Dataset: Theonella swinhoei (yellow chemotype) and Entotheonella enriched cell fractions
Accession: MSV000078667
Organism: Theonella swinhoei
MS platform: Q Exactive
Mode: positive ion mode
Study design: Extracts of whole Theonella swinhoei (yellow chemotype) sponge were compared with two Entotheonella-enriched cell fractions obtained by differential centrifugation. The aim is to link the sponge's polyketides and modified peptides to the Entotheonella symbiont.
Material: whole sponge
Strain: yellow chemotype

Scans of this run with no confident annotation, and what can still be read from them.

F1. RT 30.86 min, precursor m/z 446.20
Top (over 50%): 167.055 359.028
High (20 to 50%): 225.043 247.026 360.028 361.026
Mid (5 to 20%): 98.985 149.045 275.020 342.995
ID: Likely siloxane background ion. Estimated probability 0.95.

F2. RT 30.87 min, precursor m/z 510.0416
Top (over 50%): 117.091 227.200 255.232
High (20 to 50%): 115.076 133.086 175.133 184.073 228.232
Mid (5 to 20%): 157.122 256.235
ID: Fragments with one fitting formula: 117.091 C6H13O2+, 115.076 C6H11O2+.

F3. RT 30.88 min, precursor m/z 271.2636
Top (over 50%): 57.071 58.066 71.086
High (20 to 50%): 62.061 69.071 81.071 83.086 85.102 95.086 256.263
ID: Fragments with one fitting formula: 85.102 C6H13+, 83.086 C6H11+, 71.086 C5H11+, 69.071 C5H9+, 62.061 C2H8NO+, 58.066 C3H8N+.

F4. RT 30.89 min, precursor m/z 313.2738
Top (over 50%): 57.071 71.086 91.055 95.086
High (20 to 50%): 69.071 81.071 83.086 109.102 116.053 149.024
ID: Fragments with one fitting formula: 109.102 C8H13+, 95.086 C7H11+, 91.055 C7H7+, 83.086 C6H11+, 81.071 C6H9+, 71.086 C5H11+, 69.071 C5H9+. Commonly read as 91.055 (benzyl or tropylium), though other structures fit.

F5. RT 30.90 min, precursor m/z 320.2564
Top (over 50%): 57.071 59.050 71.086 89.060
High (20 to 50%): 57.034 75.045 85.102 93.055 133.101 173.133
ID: Fragments with one fitting formula: 93.055 C3H9O3+, 89.060 C4H9O2+, 85.102 C6H13+, 75.045 C3H7O2+, 71.086 C5H11+, 59.050 C3H7O+. Commonly read as 89.060 (polyethylene glycol unit), though other structures fit.

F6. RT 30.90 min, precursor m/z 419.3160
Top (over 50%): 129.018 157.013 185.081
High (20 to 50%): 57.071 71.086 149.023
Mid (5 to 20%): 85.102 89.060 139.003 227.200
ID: Fragments with one fitting formula: 89.060 C4H9O2+, 85.102 C6H13+, 71.086 C5H11+.

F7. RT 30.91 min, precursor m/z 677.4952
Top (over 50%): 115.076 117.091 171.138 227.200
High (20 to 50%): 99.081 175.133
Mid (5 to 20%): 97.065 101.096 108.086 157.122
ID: Fragments with one fitting formula: 117.091 C6H13O2+, 115.076 C6H11O2+, 101.096 C6H13O+, 99.081 C6H11O+, 97.065 C6H9O+.

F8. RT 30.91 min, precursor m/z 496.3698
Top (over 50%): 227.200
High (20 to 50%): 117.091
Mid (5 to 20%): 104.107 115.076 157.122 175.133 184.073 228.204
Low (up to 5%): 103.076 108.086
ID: Fragments with one fitting formula: 117.091 C6H13O2+, 115.076 C6H11O2+, 104.107 C5H14NO+. Commonly read as 104.107 (choline), though other structures fit.

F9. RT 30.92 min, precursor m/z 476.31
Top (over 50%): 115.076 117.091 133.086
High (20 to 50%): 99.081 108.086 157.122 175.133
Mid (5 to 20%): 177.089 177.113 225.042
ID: Fragments with one fitting formula: 117.091 C6H13O2+, 115.076 C6H11O2+, 99.081 C6H11O+.

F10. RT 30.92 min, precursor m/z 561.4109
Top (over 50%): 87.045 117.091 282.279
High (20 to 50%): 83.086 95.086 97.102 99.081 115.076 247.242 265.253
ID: Fragments with one fitting formula: 117.091 C6H13O2+, 115.076 C6H11O2+, 99.081 C6H11O+, 97.102 C7H13+, 95.086 C7H11+, 87.045 C4H7O2+, 83.086 C6H11+.

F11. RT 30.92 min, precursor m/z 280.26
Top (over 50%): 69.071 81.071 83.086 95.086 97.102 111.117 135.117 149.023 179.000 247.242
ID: Fragments with one fitting formula: 69.071 C5H9+.

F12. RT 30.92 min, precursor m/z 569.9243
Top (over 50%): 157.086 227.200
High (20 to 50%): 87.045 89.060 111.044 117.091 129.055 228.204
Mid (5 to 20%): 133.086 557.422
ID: Fragments with one fitting formula: 117.091 C6H13O2+, 111.044 C6H7O2+, 89.060 C4H9O2+, 87.045 C4H7O2+. Commonly read as 89.060 (polyethylene glycol unit), though other structures fit.

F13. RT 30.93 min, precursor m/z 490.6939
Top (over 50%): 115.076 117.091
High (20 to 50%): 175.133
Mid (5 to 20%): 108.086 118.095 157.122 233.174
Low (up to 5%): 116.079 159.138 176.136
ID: Fragments with one fitting formula: 117.091 C6H13O2+, 115.076 C6H11O2+.

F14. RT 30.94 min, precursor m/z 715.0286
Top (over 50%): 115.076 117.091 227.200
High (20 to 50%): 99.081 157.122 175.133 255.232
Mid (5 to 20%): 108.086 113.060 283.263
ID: Fragments with one fitting formula: 117.091 C6H13O2+, 115.076 C6H11O2+, 113.060 C6H9O2+, 99.081 C6H11O+.

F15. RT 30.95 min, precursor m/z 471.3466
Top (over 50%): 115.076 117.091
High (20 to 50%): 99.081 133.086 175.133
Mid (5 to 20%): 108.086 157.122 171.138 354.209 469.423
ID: Fragments with one fitting formula: 117.091 C6H13O2+, 115.076 C6H11O2+, 99.081 C6H11O+.

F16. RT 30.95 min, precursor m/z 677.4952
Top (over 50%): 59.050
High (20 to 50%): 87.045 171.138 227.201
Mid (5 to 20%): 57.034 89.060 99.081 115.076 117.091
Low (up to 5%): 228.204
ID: Fragments with one fitting formula: 117.091 C6H13O2+, 115.076 C6H11O2+, 99.081 C6H11O+, 89.060 C4H9O2+, 87.045 C4H7O2+, 59.050 C3H7O+.

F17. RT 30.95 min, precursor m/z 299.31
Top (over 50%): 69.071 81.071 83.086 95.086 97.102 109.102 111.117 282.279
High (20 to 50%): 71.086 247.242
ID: Fragments with one fitting formula: 97.102 C7H13+, 95.086 C7H11+, 83.086 C6H11+, 81.071 C6H9+, 71.086 C5H11+, 69.071 C5H9+.

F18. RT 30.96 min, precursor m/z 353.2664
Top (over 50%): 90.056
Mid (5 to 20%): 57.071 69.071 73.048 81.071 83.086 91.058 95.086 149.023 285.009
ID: Fragments with one fitting formula: 95.086 C7H11+, 90.056 C3H8NO2+, 83.086 C6H11+, 81.071 C6H9+, 69.071 C5H9+.

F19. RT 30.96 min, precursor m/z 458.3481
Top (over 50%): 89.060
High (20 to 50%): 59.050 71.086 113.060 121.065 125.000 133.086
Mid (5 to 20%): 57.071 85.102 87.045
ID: Fragments with one fitting formula: 121.065 C8H9O+, 113.060 C6H9O2+, 89.060 C4H9O2+, 87.045 C4H7O2+, 85.102 C6H13+, 71.086 C5H11+, 59.050 C3H7O+. Commonly read as 89.060 (polyethylene glycol unit), though other structures fit.

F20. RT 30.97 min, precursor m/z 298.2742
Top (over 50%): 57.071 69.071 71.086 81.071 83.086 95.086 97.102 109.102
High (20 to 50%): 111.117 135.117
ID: Fragments with one fitting formula: 111.117 C8H15+, 109.102 C8H13+, 97.102 C7H13+, 95.086 C7H11+, 83.086 C6H11+, 81.071 C6H9+, 71.086 C5H11+, 69.071 C5H9+.

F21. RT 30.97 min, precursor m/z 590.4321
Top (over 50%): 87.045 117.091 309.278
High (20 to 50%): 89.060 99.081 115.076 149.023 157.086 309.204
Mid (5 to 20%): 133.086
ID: Fragments with one fitting formula: 117.091 C6H13O2+, 115.076 C6H11O2+, 99.081 C6H11O+, 89.060 C4H9O2+, 87.045 C4H7O2+. Commonly read as 89.060 (polyethylene glycol unit), though other structures fit.

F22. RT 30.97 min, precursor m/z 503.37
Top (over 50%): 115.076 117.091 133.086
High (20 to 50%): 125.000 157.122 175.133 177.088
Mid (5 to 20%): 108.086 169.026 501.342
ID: Fragments with one fitting formula: 117.091 C6H13O2+, 115.076 C6H11O2+.

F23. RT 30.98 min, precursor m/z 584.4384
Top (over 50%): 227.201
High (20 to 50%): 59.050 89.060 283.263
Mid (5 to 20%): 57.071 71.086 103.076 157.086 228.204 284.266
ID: Fragments with one fitting formula: 103.076 C5H11O2+, 89.060 C4H9O2+, 71.086 C5H11+. Commonly read as 89.060 (polyethylene glycol unit), though other structures fit.

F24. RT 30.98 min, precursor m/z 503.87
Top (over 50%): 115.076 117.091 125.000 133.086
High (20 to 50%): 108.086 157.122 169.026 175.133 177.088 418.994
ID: Fragments with one fitting formula: 117.091 C6H13O2+, 115.076 C6H11O2+.

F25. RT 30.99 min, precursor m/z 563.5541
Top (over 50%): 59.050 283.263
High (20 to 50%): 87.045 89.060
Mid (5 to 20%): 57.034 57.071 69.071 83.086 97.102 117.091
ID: Fragments with one fitting formula: 117.091 C6H13O2+, 97.102 C7H13+, 89.060 C4H9O2+, 87.045 C4H7O2+, 83.086 C6H11+, 69.071 C5H9+, 59.050 C3H7O+, 57.071 C4H9+. Commonly read as 89.060 (polyethylene glycol unit), though other structures fit.

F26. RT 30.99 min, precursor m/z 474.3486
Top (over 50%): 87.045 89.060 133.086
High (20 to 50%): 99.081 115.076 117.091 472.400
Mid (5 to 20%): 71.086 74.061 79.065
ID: Fragments with one fitting formula: 117.091 C6H13O2+, 115.076 C6H11O2+, 99.081 C6H11O+, 89.060 C4H9O2+, 87.045 C4H7O2+, 74.061 C3H8NO+, 71.086 C5H11+. Commonly read as 89.060 (polyethylene glycol unit), though other structures fit.

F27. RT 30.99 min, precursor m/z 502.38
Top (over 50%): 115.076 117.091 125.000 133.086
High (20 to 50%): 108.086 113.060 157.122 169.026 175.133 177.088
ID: Fragments with one fitting formula: 117.091 C6H13O2+, 115.076 C6H11O2+, 113.060 C6H9O2+.

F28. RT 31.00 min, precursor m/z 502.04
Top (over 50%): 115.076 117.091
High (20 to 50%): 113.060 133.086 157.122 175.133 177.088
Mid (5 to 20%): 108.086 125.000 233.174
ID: Fragments with one fitting formula: 117.091 C6H13O2+, 115.076 C6H11O2+, 113.060 C6H9O2+.

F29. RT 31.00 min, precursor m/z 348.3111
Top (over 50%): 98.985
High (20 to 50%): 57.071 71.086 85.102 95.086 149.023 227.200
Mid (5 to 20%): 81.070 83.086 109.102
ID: Fragments with one fitting formula: 109.102 C8H13+, 95.086 C7H11+, 85.102 C6H13+, 83.086 C6H11+, 81.070 C6H9+, 71.086 C5H11+.

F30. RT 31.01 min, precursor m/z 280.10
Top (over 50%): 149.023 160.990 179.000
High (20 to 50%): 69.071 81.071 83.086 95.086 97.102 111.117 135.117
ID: Fragments with one fitting formula: 111.117 C8H15+, 97.102 C7H13+, 95.086 C7H11+, 83.086 C6H11+, 81.071 C6H9+, 69.071 C5H9+.

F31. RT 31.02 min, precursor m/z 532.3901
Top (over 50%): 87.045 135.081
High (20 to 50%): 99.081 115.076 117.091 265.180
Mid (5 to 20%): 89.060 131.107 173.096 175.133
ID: Fragments with one fitting formula: 131.107 C7H15O2+, 117.091 C6H13O2+, 115.076 C6H11O2+, 99.081 C6H11O+, 89.060 C4H9O2+, 87.045 C4H7O2+. Commonly read as 89.060 (polyethylene glycol unit), though other structures fit.

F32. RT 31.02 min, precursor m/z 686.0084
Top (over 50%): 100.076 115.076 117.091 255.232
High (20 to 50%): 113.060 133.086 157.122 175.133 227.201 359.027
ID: Fragments with one fitting formula: 117.091 C6H13O2+, 115.076 C6H11O2+, 113.060 C6H9O2+, 100.076 C5H10NO+.

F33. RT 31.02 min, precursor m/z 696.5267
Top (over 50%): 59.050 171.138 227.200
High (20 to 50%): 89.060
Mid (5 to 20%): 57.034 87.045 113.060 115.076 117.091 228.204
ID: Fragments with one fitting formula: 117.091 C6H13O2+, 115.076 C6H11O2+, 113.060 C6H9O2+, 89.060 C4H9O2+, 87.045 C4H7O2+, 59.050 C3H7O+. Commonly read as 89.060 (polyethylene glycol unit), though other structures fit.

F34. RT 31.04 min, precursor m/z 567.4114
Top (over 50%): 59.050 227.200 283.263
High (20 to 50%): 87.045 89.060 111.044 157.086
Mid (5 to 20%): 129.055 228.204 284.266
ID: Fragments with one fitting formula: 129.055 C6H9O3+, 111.044 C6H7O2+, 89.060 C4H9O2+, 87.045 C4H7O2+, 59.050 C3H7O+. Commonly read as 89.060 (polyethylene glycol unit), though other structures fit.
